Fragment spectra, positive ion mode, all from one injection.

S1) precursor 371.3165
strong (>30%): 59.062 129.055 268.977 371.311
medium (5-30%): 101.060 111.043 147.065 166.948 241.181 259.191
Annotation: Fragments with one fitting formula: 129.055 C6H9O3+. Observed at 253 s.

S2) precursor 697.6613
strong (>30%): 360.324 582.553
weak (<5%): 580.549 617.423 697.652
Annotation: Ion formula probably C44H86N2NaO2+. A better scan would help confirm this. Observed at 276 s.

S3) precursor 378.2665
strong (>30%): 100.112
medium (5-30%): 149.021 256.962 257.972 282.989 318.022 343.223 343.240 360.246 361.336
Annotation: Fragments with one fitting formula: 100.112 C6H14N+. Observed at 297 s.

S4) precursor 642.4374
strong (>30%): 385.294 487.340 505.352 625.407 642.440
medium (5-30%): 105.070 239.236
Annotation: Candidate ion formulas, none certain: C38H60NO7+ 0.63. Under C38H60NO7+: fragments: 625.407 C38H57O7+, 505.352 C30H49O6+. Observed at 279 s.

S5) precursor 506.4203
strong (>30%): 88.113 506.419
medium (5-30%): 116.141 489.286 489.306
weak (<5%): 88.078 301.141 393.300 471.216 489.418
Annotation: Fragments with one fitting formula: 88.113 C5H14N+. Candidate ion formulas, none certain: C31H56NO4+ 0.26. Observed at 284 s.

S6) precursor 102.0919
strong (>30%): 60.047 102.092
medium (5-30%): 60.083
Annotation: Ion formula probably C5H12NO+. Observed at 249 s.

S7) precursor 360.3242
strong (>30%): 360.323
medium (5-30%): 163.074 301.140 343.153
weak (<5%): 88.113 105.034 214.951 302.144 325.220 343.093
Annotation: The ion is C22H43NNaO+. This ion alone may not settle the call. Observed at 269 s.

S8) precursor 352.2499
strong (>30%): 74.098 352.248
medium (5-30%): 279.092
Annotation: Ion formula probably C20H34NO4+. A better scan would help confirm this. Observed at 266 s.

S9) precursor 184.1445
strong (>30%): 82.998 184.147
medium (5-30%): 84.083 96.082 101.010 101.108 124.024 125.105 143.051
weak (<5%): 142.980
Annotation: Fragments with one fitting formula: 101.108 C5H13N2+, 96.082 C6H10N+. Observed at 297 s.

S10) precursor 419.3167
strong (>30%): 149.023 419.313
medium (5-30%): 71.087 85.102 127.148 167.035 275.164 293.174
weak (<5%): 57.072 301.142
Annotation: Fragments: 275.164 C17H23O3+, 149.023 C8H5O3+. [M+H]+ of C26H42O4; probably Diisononyl phthalate, CC(C)CCCCCCOC(=O)c1ccccc1C(=O)OCCCCCCC(C)C or a near isomer. Likely class: Benzene and substituted derivatives. Observed at 271 s.
Candidates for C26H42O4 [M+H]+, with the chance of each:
- Diisononyl phthalate, CC(C)CCCCCCOC(=O)c1ccccc1C(=O)OCCCCCCC(C)C (75%)
- Bis(3,5,5-trimethylhexyl) phthalate, CC(CCOC(=O)c1ccccc1C(=O)OCCC(C)CC(C)(C)C)CC(C)(C)C (8%)
- something else (17%)

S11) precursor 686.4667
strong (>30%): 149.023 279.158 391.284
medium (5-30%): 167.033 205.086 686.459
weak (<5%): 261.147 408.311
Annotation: Ion formula probably C40H64NO8+. This ion alone may not settle the call. Observed at 240 s.

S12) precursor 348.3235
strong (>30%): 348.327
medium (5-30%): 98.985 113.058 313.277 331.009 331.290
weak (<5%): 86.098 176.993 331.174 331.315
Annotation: Ion formula probably C23H42NO+. Observed at 235 s.

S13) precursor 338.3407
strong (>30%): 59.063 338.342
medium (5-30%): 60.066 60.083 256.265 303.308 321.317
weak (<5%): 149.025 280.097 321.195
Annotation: Mass differences fit NH3 to 321.317. The ion is C22H44NO+. A better scan would help confirm this. Observed at 242 s.

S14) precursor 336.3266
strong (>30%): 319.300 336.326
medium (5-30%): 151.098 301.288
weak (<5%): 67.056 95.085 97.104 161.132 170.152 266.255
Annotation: Mass differences fit NH3 to 319.300. Main product ions: 319.300 C22H39O+, 301.288 C22H37+. Ion formula probably C22H42NO+. Observed at 233 s.

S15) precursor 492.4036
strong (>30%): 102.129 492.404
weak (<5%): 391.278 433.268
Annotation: Ion formula probably C30H54NO4+. Observed at 234 s.

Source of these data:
Source: Mus musculus
Study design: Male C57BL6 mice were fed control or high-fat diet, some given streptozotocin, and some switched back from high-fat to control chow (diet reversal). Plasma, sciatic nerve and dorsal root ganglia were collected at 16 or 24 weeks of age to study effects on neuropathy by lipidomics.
Sample: run type: standard; material: lipid standards; strain: C57BL/6
Title: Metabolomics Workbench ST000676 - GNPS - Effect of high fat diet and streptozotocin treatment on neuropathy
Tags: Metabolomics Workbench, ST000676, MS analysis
